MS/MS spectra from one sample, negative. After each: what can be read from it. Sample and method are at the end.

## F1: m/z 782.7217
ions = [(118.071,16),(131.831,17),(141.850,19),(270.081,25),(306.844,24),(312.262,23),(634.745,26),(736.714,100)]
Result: Tentative composition C48H96NO6-. Much of the strong signal is not assigned to this ion. The spectrum may be mixed. tR 11.4 min. Energy setting: 35.

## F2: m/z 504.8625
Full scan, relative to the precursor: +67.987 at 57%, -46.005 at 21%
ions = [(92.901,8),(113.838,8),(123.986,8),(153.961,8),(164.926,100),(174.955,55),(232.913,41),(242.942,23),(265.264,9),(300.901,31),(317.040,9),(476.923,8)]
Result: Likely inorganic or metal-containing ion. Confidence 0.80. tR 11.5 min. Energy setting: 35.

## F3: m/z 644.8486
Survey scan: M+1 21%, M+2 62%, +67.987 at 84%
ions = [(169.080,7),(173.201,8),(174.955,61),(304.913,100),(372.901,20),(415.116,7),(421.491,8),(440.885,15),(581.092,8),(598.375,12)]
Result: Likely inorganic or metal-containing ion. Confidence 0.80. tR 11.7 min. Energy setting: 35.

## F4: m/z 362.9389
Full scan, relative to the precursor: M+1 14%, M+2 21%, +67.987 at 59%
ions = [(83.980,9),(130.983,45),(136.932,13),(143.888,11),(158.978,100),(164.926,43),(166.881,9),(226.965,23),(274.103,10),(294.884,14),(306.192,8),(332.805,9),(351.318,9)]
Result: Likely inorganic or metal-containing ion. Confidence 0.80. tR 11.9 min. Energy setting: 35.

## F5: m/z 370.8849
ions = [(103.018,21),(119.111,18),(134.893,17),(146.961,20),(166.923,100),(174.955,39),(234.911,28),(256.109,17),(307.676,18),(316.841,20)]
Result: Likely inorganic or metal-containing ion. This scan alone may not settle the call. Confidence 0.78. The spectrum may be mixed. tR 11.3 min. Energy setting: 35.

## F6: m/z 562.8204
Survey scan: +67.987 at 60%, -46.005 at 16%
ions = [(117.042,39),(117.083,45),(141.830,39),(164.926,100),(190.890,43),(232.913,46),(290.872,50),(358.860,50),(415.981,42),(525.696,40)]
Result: Likely inorganic or metal-containing ion. Confidence 0.65. tR 11.9 min. Energy setting: 35.

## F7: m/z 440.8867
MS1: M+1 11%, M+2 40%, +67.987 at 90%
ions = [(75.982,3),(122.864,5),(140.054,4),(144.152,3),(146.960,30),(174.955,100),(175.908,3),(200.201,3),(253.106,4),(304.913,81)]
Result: Likely inorganic or metal-containing ion. This scan alone may not settle the call. Confidence 0.78. tR 11.9 min. Energy setting: 35.

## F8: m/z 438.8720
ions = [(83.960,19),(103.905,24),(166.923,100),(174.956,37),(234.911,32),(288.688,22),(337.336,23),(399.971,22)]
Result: Likely inorganic or metal-containing ion. This scan alone may not settle the call. Confidence 0.77. The spectrum may be mixed. tR 11.5 min. Energy setting: 35.

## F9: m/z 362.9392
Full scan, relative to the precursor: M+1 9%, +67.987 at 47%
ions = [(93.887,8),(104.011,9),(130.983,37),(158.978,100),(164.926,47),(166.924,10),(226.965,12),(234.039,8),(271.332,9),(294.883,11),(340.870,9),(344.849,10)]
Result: Likely inorganic or metal-containing ion. Confidence 0.80. tR 11.5 min. Energy setting: 35.

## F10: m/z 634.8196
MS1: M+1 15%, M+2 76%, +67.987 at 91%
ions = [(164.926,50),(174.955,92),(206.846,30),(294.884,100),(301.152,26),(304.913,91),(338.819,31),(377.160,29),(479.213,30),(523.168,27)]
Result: Likely inorganic or metal-containing ion. Confidence 0.80. tR 11.8 min. Energy setting: 35.

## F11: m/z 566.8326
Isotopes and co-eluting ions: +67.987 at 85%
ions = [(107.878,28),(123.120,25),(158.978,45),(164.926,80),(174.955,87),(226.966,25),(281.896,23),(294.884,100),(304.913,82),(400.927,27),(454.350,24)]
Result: Likely inorganic or metal-containing ion. Confidence 0.80. tR 11.2 min. Energy setting: 35.

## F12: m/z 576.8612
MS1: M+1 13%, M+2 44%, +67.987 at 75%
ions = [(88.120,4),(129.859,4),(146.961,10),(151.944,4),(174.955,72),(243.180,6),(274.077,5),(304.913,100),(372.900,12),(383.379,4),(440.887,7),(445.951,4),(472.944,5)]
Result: Likely inorganic or metal-containing ion. Confidence 0.80. tR 11.9 min. Energy setting: 35.

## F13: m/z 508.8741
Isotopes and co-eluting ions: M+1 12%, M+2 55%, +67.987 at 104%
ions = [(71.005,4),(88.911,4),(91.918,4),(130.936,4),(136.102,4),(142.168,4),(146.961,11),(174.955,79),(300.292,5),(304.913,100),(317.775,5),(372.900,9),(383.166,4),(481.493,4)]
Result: Likely inorganic or metal-containing ion. Confidence 0.80. tR 11.3 min. Energy setting: 35.

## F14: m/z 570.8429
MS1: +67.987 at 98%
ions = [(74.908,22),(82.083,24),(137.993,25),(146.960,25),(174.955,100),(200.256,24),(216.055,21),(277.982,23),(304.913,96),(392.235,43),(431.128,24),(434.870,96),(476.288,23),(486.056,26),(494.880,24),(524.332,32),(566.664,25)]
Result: Likely inorganic or metal-containing ion. Confidence 0.80. tR 11.6 min. Energy setting: 35.

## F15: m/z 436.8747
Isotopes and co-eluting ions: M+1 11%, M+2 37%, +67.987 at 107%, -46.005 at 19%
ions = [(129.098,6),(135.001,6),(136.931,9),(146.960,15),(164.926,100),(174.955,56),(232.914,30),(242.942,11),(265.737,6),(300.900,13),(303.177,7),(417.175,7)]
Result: Likely inorganic or metal-containing ion. Confidence 0.80. tR 11.5 min. Energy setting: 35.

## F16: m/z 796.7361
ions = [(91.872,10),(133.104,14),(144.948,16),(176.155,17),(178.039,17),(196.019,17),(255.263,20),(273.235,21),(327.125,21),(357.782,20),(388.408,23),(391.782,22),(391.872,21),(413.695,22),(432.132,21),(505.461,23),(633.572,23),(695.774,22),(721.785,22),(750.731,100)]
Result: Tentative composition C49H98NO6-. Much of the strong signal is not assigned to this ion. The spectrum may be mixed. tR 11.7 min. Energy setting: 35.

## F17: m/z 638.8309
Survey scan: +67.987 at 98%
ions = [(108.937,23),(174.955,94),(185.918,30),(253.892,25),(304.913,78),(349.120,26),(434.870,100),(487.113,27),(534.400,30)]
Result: Likely inorganic or metal-containing ion. Confidence 0.80. tR 11.5 min. Energy setting: 35.

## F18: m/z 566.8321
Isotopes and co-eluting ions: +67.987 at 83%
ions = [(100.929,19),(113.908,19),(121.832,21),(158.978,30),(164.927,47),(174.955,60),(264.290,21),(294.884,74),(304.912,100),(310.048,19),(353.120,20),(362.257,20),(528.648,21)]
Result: Likely inorganic or metal-containing ion. Confidence 0.80. tR 11.8 min. Energy setting: 35.

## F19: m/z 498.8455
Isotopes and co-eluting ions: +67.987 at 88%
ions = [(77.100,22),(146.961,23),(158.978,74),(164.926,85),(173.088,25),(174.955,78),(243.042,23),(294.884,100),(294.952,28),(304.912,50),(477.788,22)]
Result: Likely inorganic or metal-containing ion. Confidence 0.80. tR 11.7 min. Energy setting: 35.

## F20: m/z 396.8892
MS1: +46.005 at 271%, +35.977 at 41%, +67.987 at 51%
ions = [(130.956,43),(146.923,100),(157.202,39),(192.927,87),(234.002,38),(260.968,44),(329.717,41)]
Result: Likely inorganic or metal-containing ion. Confidence 0.65. tR 11.6 min. Energy setting: 35.

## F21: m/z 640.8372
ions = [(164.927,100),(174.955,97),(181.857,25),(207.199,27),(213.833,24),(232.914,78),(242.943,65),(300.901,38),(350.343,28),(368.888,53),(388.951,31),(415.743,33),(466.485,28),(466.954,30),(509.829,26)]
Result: Likely inorganic or metal-containing ion. Confidence 0.80. The spectrum may be mixed. tR 11.8 min. Energy setting: 35.

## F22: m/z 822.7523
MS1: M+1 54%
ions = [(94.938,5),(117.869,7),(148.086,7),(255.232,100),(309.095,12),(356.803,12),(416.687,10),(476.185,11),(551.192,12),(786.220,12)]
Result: A weak lead: Cer 50:1;O3, C50H99NO4, [M+HCOO]-. This scan alone may not settle the call. Confidence 0.51. tR 11.6 min. Energy setting: 35.
Peak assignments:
  m/z 255.232 C16H31O2-

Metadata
Organism: Homo sapiens
Acquired on: Obitrap ID-X Tribrid
Time: 2-10 days (fresh, pre-placement)
Decomposition stage: Fresh
Material: tibial bone
Method: HILIC, negative ESI, metabolomics
Clinical group: deceased body donor
Data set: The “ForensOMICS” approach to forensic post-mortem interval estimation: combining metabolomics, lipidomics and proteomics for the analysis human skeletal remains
